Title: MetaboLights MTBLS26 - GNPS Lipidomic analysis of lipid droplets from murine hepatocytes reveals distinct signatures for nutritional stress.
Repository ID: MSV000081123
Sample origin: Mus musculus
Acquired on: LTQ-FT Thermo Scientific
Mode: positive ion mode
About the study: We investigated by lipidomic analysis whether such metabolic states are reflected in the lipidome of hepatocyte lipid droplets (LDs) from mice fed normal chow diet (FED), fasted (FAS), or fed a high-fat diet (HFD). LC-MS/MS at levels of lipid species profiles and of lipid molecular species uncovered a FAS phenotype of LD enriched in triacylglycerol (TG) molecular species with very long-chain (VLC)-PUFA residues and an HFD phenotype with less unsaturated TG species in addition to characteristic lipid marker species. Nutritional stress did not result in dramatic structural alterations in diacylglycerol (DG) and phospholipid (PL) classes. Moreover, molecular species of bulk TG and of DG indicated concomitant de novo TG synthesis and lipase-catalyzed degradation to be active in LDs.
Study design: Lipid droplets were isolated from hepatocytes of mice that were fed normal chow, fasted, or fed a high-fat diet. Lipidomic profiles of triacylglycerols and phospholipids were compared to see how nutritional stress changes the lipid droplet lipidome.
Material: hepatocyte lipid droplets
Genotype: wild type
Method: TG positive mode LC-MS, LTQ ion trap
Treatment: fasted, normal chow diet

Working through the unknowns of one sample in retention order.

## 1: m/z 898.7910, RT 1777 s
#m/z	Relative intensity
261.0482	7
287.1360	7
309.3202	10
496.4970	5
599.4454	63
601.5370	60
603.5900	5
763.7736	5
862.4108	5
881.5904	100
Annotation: Tentative composition C55H105NNaO6+. Another ion of the same compound would help confirm this. Some main peaks are unassigned, so the spectrum may be mixed.

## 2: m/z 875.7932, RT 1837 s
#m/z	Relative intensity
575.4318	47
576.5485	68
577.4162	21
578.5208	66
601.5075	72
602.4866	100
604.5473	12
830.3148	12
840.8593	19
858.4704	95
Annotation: Tentative composition C55H104NO6+. The selected precursor is its M+1 isotope peak.

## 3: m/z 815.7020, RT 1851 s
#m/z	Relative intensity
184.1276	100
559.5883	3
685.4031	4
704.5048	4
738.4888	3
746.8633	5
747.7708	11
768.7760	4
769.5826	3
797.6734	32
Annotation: Ion formula C47H96N2O6P+; adduct and structure open. This scan alone may not settle the call. Some main peaks are unassigned, so the spectrum may be mixed.

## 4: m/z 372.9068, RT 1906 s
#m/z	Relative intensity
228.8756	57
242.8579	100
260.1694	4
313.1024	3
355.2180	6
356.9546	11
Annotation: Likely inorganic or metal-containing ion.

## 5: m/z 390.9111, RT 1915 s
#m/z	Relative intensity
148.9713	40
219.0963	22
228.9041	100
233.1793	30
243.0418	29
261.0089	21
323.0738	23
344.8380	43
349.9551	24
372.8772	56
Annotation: Likely inorganic or metal-containing ion.

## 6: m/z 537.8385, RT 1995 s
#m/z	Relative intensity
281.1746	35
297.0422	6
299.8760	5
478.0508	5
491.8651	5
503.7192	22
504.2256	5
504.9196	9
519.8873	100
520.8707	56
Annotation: Likely inorganic or metal-containing ion.

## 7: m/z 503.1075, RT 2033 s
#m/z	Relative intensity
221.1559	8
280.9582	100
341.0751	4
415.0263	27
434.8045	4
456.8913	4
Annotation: Likely inorganic or metal-containing ion.

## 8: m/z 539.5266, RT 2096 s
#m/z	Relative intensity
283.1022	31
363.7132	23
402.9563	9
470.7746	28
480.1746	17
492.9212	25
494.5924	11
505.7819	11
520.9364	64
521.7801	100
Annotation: Likely inorganic or metal-containing ion.
